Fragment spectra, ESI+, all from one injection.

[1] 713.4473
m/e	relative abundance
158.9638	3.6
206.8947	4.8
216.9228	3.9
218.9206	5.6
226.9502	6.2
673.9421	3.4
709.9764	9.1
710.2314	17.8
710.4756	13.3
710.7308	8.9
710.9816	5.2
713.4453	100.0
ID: Ion formula probably C37H62N4NaO8+. This scan alone may not settle the call. tR 11.0 min.

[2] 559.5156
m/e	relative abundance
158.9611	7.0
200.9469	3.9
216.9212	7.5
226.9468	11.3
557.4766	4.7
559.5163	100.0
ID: Reads as inorganic or metal-containing ion. This scan alone may not settle the call. Estimated probability 0.77. tR 11.2 min.

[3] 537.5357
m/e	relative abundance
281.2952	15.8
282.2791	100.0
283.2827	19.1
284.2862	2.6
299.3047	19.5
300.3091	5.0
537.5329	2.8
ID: Tentatively N-[2-(hexadecanoylamino)ethyl]hexadecanamide, CCCCCCCCCCCCCCCC(=O)NCCNC(=O)CCCCCCCCCCCCCCC or a related isomer (C34H68N2O2, [M+H]+). Estimated probability 0.68. tR 11.3 min.
Ranked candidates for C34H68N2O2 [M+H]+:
- N-[2-(hexadecanoylamino)ethyl]hexadecanamide, CCCCCCCCCCCCCCCC(=O)NCCNC(=O)CCCCCCCCCCCCCCC, p=68%
- other, p=32%
Fragment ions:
- m/z 537.5329 C34H69N2O2+ precursor
- m/z 299.3047 C18H39N2O+
- m/z 282.2791 C18H36NO+
- m/z 281.2952 C18H37N2+

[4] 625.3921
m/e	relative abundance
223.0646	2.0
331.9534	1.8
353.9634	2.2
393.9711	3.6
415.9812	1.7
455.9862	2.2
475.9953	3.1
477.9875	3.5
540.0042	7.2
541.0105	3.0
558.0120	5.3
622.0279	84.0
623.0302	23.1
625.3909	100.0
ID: The ion is C32H58NaO10+. This ion alone may not settle the call. Some main peaks are unassigned, so the spectrum may be mixed. tR 11.7 min.

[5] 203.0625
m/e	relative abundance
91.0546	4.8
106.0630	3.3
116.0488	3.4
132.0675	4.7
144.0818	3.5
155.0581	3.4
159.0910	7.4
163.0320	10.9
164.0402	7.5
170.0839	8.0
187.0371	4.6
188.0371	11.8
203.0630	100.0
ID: Ion C11H11N2S+, likely [M+H]+ of C11H10N2S; structure open. Class: Benzimidazoles. Estimated probability 0.78. tR 12.0 min.
Ranked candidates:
- 1,6-dimethyl-[1,3]thiazolo[3,2-a]benzimidazole, Cc1ccc2c(c1)nc1scc(C)n12 as [M+H]+, p=27%
- 1,4-dimethyl-[1,3]thiazolo[3,2-a]benzimidazol-4-ium, Cc1csc2n1c1ccccc1[n+]2C as [M]+, p=15%
- Cc1ccc2nc3scc(C)n3c2c1 as [M+H]+ (in silico), p=10%
- other, p=48%
Fragment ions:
- m/z 203.0630 C11H11N2S+ precursor
- m/z 163.0320 C8H7N2S+ loss of C3H4
- m/z 159.0910 C10H11N2+ loss of CS
- m/z 116.0488 C8H6N+ loss of C3H5NS
- m/z 91.0546 C7H7+ loss of C4H4N2S

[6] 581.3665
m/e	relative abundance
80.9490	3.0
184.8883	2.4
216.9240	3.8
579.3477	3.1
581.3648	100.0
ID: The ion is C30H54NaO9+. This ion alone may not settle the call. tR 12.1 min.

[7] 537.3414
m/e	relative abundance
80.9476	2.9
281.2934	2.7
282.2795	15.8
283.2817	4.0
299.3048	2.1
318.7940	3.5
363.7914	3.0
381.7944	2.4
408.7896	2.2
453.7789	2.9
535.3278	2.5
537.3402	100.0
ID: Ion formula probably C30H49O8+. This scan alone may not settle the call. tR 12.1 min.

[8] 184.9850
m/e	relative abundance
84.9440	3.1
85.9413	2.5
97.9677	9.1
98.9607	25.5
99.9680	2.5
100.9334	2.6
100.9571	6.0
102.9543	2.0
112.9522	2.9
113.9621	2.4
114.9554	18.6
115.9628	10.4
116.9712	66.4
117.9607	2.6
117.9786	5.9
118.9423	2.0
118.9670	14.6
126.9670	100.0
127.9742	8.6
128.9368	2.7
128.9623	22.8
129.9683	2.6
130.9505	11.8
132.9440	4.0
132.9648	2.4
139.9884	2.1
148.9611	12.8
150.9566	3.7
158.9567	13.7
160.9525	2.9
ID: Reads as inorganic or metal-containing ion. Estimated probability 0.80. tR 12.2 min.

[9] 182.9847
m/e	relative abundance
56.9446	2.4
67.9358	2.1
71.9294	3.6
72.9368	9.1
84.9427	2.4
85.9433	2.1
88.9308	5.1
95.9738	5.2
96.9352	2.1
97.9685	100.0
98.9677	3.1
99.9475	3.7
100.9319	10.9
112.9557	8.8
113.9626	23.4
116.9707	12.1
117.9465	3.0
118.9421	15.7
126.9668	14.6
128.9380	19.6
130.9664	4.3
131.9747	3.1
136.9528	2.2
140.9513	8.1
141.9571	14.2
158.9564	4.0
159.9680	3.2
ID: Reads as inorganic or metal-containing ion. Estimated probability 0.80. tR 12.4 min.

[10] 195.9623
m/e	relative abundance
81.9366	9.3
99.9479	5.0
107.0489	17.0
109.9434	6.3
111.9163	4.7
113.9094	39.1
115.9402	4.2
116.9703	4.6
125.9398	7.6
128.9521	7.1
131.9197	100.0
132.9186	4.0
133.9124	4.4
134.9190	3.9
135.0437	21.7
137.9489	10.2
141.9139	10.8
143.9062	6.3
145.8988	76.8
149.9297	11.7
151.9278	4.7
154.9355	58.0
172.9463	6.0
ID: Reads as inorganic or metal-containing ion. Estimated probability 0.80. tR 12.4 min.

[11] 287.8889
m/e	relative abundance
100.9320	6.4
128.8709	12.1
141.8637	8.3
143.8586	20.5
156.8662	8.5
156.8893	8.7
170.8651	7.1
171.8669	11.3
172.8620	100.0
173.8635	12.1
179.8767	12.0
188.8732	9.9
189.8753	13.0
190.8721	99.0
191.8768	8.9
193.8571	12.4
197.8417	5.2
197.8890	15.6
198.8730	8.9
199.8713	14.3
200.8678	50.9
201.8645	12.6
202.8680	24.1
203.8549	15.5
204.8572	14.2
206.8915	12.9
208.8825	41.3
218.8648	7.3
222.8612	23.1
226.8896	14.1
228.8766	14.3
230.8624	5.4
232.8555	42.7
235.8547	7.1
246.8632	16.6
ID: Reads as inorganic or metal-containing ion. Estimated probability 0.80. tR 12.4 min.

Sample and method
Organism or sample type: Homo sapiens
Instrument: maXis
Preparation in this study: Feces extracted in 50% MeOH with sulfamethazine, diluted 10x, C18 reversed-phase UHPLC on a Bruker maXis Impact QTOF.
Sample metadata: method: C18 RP-UHPLC, Bruker maXis Impact; material: feces; treatment: with buffer; clinical group: HIV infection with opioid and methamphetamine addiction; extract: 50% methanol
Study: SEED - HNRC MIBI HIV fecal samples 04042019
Keywords: CMI, SEED, HIV, fecal, Human
